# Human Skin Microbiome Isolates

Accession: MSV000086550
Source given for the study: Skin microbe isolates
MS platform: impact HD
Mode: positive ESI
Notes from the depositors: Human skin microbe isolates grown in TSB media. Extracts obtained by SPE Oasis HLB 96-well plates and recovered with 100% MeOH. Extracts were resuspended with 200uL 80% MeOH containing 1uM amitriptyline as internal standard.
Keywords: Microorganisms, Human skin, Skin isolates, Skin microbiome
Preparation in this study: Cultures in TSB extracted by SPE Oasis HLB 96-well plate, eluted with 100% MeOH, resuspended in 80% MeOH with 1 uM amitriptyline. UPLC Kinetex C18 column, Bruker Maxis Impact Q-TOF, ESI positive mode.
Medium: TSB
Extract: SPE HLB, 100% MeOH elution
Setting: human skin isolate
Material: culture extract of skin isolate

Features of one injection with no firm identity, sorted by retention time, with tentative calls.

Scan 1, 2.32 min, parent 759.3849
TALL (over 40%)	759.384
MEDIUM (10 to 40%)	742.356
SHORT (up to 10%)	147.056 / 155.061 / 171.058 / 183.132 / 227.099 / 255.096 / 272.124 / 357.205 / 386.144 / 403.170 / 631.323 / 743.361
Mass differences fit NH3 to 742.356.

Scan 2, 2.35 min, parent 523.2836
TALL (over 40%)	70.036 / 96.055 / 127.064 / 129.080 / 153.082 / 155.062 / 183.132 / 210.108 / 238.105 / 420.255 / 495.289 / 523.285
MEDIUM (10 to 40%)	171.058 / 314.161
Small ions: 96.055 C4H6N3+.

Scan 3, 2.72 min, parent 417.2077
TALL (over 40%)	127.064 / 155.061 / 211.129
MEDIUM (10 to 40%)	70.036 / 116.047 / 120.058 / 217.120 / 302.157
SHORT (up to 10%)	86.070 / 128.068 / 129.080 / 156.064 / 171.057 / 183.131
Not annotated.

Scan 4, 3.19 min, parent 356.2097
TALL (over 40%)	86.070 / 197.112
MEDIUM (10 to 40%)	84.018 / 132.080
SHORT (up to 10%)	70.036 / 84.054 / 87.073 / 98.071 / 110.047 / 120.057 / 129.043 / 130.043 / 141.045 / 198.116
Small ions: 141.045 C9H5N2+, 98.071 C4H8N3+.

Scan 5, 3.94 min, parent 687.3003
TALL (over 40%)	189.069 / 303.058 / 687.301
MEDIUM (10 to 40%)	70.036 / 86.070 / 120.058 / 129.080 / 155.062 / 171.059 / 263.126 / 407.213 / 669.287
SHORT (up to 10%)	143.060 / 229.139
Tentative composition C34H48NaO13+. This scan alone may not settle the call.

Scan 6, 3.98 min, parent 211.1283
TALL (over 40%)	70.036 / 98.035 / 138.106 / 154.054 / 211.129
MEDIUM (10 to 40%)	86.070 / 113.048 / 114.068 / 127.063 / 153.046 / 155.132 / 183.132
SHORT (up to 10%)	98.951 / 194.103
Mass differences fit CO to 183.132. Small ions: 98.035 C3H4N3O+.

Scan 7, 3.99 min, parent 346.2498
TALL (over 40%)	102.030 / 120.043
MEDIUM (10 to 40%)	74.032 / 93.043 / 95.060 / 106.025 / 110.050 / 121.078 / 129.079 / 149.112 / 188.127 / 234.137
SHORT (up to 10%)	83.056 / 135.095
Small ions: 95.060 C5H7N2+.

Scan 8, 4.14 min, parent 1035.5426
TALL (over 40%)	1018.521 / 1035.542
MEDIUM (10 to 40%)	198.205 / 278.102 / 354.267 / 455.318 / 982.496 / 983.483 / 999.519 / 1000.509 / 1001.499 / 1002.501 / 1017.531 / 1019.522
Mass differences fit H2O to 1017.531, 2 H2O to 999.519.

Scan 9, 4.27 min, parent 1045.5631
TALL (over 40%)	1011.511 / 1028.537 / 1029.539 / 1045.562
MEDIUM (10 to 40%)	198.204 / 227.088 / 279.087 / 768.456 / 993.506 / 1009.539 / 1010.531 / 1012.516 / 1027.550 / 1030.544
Mass differences fit H2O to 1027.550, 2 H2O to 1009.539.

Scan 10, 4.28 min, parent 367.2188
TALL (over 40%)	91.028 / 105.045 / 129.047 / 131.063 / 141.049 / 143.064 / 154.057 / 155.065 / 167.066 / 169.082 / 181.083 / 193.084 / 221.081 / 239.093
Small ions: 105.045 C6H5N2+.

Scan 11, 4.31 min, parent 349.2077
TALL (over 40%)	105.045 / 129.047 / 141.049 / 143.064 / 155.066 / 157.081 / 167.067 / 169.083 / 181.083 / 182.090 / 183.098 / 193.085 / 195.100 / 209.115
Small ions: 105.045 C6H5N2+.

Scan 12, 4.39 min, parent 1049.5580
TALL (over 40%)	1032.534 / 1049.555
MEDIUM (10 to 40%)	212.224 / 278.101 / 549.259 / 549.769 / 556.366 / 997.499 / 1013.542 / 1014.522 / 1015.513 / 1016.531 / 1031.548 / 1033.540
Tentative composition C54H73N12O10+.

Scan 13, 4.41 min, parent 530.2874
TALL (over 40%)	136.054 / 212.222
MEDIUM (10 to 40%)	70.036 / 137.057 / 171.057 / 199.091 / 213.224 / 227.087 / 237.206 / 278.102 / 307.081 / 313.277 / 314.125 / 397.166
Unknown.

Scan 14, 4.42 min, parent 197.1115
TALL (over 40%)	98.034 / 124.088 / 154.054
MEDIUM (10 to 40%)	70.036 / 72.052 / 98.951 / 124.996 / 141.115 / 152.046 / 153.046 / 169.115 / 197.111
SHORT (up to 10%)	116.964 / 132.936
Not annotated.

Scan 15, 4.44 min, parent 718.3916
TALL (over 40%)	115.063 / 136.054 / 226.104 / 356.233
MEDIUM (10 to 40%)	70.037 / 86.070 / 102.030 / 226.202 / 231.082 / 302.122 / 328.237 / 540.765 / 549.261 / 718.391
Unassigned.
